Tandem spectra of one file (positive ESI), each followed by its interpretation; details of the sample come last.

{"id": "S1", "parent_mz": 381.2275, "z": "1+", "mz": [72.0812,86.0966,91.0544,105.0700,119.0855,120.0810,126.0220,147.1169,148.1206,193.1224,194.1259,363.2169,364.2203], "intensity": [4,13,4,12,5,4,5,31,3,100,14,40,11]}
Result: Mass differences fit H2O to 363.2169. Small ions: 147.1169 C11H15+, 119.0855 C9H11+, 105.0700 C8H9+, 86.0966 C5H12N+. Tentative formulas, best first: C22H29N4O2+ (score 0.49, explains 86%). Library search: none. Retention 2.6 min.

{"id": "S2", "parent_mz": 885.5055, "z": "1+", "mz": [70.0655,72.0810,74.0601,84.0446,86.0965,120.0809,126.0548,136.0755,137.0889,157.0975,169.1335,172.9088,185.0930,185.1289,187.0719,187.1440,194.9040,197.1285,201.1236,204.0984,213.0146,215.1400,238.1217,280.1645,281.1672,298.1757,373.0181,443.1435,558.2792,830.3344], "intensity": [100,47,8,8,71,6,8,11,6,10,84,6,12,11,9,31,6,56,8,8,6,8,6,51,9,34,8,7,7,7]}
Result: Small ions: 120.0809 C8H10N+, 86.0965 C5H12N+, 84.0446 C4H6NO+, 74.0601 C3H8NO+, 72.0810 C4H10N+, 70.0655 C4H8N+. No formula scored well. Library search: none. Retention 2.5 min.

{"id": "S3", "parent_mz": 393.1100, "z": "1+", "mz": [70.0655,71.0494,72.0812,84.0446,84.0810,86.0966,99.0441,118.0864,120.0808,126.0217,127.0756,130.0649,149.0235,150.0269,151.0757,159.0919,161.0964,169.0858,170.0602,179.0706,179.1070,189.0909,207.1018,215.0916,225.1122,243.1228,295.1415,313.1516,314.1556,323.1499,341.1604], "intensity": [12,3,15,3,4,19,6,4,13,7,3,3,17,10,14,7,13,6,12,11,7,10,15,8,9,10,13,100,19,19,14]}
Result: Mass differences fit SO3 to 313.1516. Small ions: 120.0808 C8H10N+, 86.0966 C5H12N+, 72.0812 C4H10N+, 70.0655 C4H8N+. No formula scored well. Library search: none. Retention 2.6 min.

{"id": "S4", "parent_mz": 439.1854, "z": "1+", "mz": [70.0655,72.0812,74.0605,84.0443,84.0809,86.0967,110.0714,116.0707,120.0810,126.0221,129.1023,130.0655,136.0758,147.0441,159.0920,183.1495,201.0546,202.0572,204.1029,205.1036,232.0636,256.0604,257.0626,291.0645,292.2015,296.0782,297.1133,298.1074,323.0914,324.0936,422.1603,423.1638,439.1856], "intensity": [31,80,4,3,9,58,20,15,16,24,5,4,11,22,5,4,100,12,18,3,5,56,5,21,5,13,4,20,70,12,55,6,68], "ann": ["C4H8N+","C4H10N+","","","C5H10N+","C5H12N+","","C5H10NO2+","C8H10N+","","C6H13N2O+","C9H8N+","C8H10NO+","C9H7O2+","C10H11N2+","C10H19N2O+","C12H9O3+","","C12H14NO2+","","","C14H10NO4+","","C18H11O4+","","C16H12N2O4+•","C18H17O4+","C17H16NO4+","C19H15O5+","","C24H24NO6+ (loss of NH3)","","C24H27N2O6+ precursor"]}
Result: Ion C24H27N2O6+, likely [M+H]+ of C24H26N2O6; structure open. Estimated probability 0.83. Retention 2.5 min.

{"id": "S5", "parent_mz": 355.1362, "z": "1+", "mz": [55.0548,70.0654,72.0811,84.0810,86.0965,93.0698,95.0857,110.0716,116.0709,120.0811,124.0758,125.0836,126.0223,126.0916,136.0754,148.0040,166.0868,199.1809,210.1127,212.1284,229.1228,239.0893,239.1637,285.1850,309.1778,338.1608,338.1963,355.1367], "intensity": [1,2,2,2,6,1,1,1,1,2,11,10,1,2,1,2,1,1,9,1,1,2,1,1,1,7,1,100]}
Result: Small ions: 120.0811 C8H10N+, 116.0709 C5H10NO2+, 95.0857 C7H11+, 93.0698 C7H9+, 86.0965 C5H12N+, 84.0810 C5H10N+, 72.0811 C4H10N+, 70.0654 C4H8N+, 55.0548 C4H7+. No formula scored well. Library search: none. Retention 2.6 min.

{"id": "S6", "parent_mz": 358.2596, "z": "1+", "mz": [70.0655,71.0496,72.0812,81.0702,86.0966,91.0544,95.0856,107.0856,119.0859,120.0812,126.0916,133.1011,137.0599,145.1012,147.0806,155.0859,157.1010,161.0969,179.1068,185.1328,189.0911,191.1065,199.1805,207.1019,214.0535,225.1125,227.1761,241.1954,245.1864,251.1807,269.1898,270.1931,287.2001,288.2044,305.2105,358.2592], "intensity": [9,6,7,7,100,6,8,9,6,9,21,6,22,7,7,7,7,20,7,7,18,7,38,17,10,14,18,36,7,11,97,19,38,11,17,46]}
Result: Small ions: 157.1010 C12H13+, 155.0859 C12H11+, 145.1012 C11H13+, 133.1011 C10H13+, 120.0812 C8H10N+, 119.0859 C9H11+, 107.0856 C8H11+, 95.0856 C7H11+, 91.0544 C7H7+, 86.0966 C5H12N+, 81.0702 C6H9+, 72.0812 C4H10N+, 70.0655 C4H8N+. Tentative formulas, best first: C19H36NO5+ (score 0.25, explains 66%). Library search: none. Retention 2.6 min.

{"id": "S7", "parent_mz": 348.1800, "z": "1+", "mz": [69.0704,70.0655,71.0495,72.0812,81.0702,86.0967,90.0553,93.0700,95.0856,99.0806,107.0857,109.1009,119.0859,120.0809,121.1011,125.0964,126.0220,133.1013,135.1168,137.0966,145.1012,147.1175,149.0601,149.1328,163.1119,177.0912,177.1640,187.1481,195.1019,205.1588,208.0646,223.1697,224.1732,313.2146,329.2116,348.1844], "intensity": [8,10,23,9,10,32,8,9,21,12,29,14,12,8,16,20,27,16,14,19,10,7,26,12,11,8,13,15,13,53,8,100,15,8,13,49], "ann": ["C5H9+","C4H8N+","C4H7O+","C4H10N+","C6H9+","C5H12N+","C3H8NO2+","C7H9+","C7H11+","C6H11O+","C8H11+","C8H13+","C9H11+","C8H10N+","C9H13+","C8H13O+","","C10H13+","C10H15+","C9H13O+","C11H13+","C11H15+","C9H9O2+","C11H17+","C11H15O+","C11H13O2+","C13H21+","C14H19+","C11H15O3+","C14H21O+","","C14H23O2+","","","","C19H26NO5+ precursor"]}
Result: Tentative composition C19H26NO5+. This spectrum alone may not be enough to confirm it. Estimated probability 0.66. Retention 2.5 min.

{"id": "S8", "parent_mz": 194.1174, "z": "1+", "mz": [55.0548,58.0657,93.0699,95.0856,97.1014,107.0855,121.1011,124.1122,133.1011,135.0442,136.0476,138.0662,138.1279,139.1118,149.0960,152.1073,161.0598,166.1228,167.1075,182.0655,183.0735,191.0707,194.1177], "intensity": [5,13,2,2,4,2,2,6,2,42,3,3,12,3,2,5,3,5,2,8,2,3,100], "ann": ["C4H7+","C3H8N+","C7H9+","C7H11+ (loss of C4H5NO2)","C7H13+ (loss of C4H3NO2)","C8H11+ (loss of C3H5NO2)","C9H13+ (loss of C2H3NO2)","C8H14N+ (loss of C3H2O2)","C10H13+ (loss of CH3NO2)","C8H7O2+ (loss of C3H9N)","","","C9H16N+ (loss of C2O2)","C9H15O+ (loss of C2HNO)","C10H13O+ (loss of CH3NO)","C9H14NO+ (loss of C2H2O)","","C10H16NO+ (loss of CO)","C10H15O2+ (loss of HCN)","","","","C11H16NO2+ precursor"]}
Result: Ion C11H16NO2+, likely [M+H]+ of C11H15NO2; structure open. Estimated probability 0.82. Retention 2.6 min.

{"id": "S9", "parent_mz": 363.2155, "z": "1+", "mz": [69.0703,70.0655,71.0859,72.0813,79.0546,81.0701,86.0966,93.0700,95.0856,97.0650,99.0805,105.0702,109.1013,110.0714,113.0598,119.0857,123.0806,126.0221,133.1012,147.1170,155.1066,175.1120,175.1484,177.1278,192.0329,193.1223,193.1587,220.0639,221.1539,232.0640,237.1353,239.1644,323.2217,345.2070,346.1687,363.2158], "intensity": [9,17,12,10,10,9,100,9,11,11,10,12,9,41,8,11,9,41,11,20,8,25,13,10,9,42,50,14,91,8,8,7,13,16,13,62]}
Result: Mass differences fit H2O to 345.2070. Small ions: 147.1170 C11H15+, 133.1012 C10H13+, 119.0857 C9H11+, 109.1013 C8H13+, 105.0702 C8H9+, 95.0856 C7H11+, 93.0700 C7H9+, 86.0966 C5H12N+, 81.0701 C6H9+, 79.0546 C6H7+, 72.0813 C4H10N+, 71.0859 C5H11+, 70.0655 C4H8N+, 69.0703 C5H9+. No formula scored well. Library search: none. Retention 2.6 min.

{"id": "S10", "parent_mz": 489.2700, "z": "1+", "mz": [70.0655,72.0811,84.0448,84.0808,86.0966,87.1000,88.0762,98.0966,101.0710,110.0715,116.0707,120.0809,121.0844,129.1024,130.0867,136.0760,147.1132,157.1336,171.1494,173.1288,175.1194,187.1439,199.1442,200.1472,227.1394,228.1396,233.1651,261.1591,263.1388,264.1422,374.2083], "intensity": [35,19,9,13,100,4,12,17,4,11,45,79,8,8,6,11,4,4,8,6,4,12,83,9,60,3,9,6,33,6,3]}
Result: Small ions: 120.0809 C8H10N+, 116.0707 C5H10NO2+, 98.0966 C6H12N+, 88.0762 C4H10NO+, 86.0966 C5H12N+, 84.0808 C5H10N+, 84.0448 C4H6NO+, 72.0811 C4H10N+, 70.0655 C4H8N+. No formula scored well. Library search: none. Retention 2.5 min.

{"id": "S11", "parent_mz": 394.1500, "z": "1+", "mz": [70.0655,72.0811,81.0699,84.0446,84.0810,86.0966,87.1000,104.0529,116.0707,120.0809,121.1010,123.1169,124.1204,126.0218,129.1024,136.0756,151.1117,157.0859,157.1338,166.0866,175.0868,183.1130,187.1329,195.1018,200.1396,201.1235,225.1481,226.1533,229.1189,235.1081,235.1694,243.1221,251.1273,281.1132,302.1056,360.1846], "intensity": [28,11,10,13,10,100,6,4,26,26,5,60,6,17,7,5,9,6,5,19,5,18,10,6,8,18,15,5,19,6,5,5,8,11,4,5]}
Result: Small ions: 123.1169 C9H15+, 120.0809 C8H10N+, 116.0707 C5H10NO2+, 86.0966 C5H12N+, 84.0810 C5H10N+, 84.0446 C4H6NO+, 81.0699 C6H9+, 72.0811 C4H10N+, 70.0655 C4H8N+. No formula scored well. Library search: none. Retention 2.4 min.

{"id": "S12", "parent_mz": 676.3300, "z": "1+", "mz": [70.0654,72.0812,74.0603,84.0811,86.0965,104.0528,110.0714,120.0808,136.0757,143.1179,157.1337,171.1130,172.0720,177.1021,181.0979,185.1274,197.1295,205.0983,223.1082,228.1348,274.1187,285.1562,319.1398,342.1770,375.1340,387.2025,438.2348], "intensity": [20,27,4,3,100,11,4,42,26,13,10,26,14,3,4,4,3,5,9,12,4,9,23,4,5,5,4], "ann": ["C4H8N+","C4H10N+","","","C5H12N+","C4H10NS+","C5H8N3+","C8H10N+","C8H10NO+","C7H15N2O+","C8H17N2O+","C8H15N2O2+","C6H10N3O3+","","C9H13N2O2+","","","C11H13N2O2+","C11H15N2O3+","C10H18N3O3+","","","","","","",""]}
Result: Ion C28H50N7O10S+, likely [M+H]+ of C28H49N7O10S; structure open. Likely class: Carboxylic acids and derivatives. This scan alone may not settle the call. Estimated probability 0.82. Retention 2.4 min.

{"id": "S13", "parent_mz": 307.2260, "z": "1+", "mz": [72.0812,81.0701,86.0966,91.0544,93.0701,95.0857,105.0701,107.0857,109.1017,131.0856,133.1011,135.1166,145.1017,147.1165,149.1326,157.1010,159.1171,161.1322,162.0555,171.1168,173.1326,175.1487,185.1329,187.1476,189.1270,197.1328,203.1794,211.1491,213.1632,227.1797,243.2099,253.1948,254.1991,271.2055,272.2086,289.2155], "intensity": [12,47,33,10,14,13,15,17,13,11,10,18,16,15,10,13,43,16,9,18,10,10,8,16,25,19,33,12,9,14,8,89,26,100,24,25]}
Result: Mass differences fit H2O to 289.2155, 2 H2O to 271.2055, 3 H2O to 253.1948. Small ions: 173.1326 C13H17+, 161.1322 C12H17+, 159.1171 C12H15+, 149.1326 C11H17+, 147.1165 C11H15+, 145.1017 C11H13+, 135.1166 C10H15+, 133.1011 C10H13+, 131.0856 C10H11+, 109.1017 C8H13+, 107.0857 C8H11+, 105.0701 C8H9+, 95.0857 C7H11+, 93.0701 C7H9+, 91.0544 C7H7+, 86.0966 C5H12N+, 81.0701 C6H9+, 72.0812 C4H10N+. No formula scored well. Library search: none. Retention 2.4 min.

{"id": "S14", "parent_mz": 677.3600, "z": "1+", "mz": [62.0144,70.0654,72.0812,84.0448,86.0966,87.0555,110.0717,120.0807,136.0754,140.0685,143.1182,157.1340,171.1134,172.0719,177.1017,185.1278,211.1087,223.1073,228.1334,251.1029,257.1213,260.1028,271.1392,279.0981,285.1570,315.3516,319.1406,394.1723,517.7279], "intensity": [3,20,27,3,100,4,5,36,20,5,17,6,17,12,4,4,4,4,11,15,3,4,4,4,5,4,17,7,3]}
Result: Small ions: 120.0807 C8H10N+, 86.0966 C5H12N+, 72.0812 C4H10N+, 70.0654 C4H8N+. No formula scored well. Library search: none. Retention 2.5 min.

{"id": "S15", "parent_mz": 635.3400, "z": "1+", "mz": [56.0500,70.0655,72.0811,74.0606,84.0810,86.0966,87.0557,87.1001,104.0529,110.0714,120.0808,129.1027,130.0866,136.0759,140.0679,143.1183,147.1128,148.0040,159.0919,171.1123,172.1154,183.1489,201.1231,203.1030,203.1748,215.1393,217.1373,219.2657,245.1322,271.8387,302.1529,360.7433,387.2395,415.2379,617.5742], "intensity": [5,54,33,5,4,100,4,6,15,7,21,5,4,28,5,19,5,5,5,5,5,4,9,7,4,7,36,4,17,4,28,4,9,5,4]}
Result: Small ions: 120.0808 C8H10N+, 86.0966 C5H12N+, 74.0606 C3H8NO+, 72.0811 C4H10N+, 70.0655 C4H8N+. No formula scored well. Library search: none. Retention 2.6 min.

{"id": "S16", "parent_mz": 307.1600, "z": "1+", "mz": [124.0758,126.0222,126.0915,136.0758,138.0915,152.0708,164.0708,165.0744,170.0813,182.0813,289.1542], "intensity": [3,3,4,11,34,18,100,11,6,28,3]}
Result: Tentative formulas, best first: C11H23N4O6+ (score 0.21, explains 91%). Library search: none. Retention 2.5 min.

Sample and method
Source: Mus musculus
Acquired on: Q Exactive
Preparation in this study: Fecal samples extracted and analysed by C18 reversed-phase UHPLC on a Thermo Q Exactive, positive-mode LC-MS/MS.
Strain: C57BL/6N
Method: C18 RP UHPLC, Q Exactive, positive mode
Medium: high-fat diet
Treatment: control (no sleep disruption)
Latitude and longitude as deposited: 42.06 N, 87.67 W
Time: day 4 of sleep disruption
Material: feces
Dataset: ONR MouseStudy
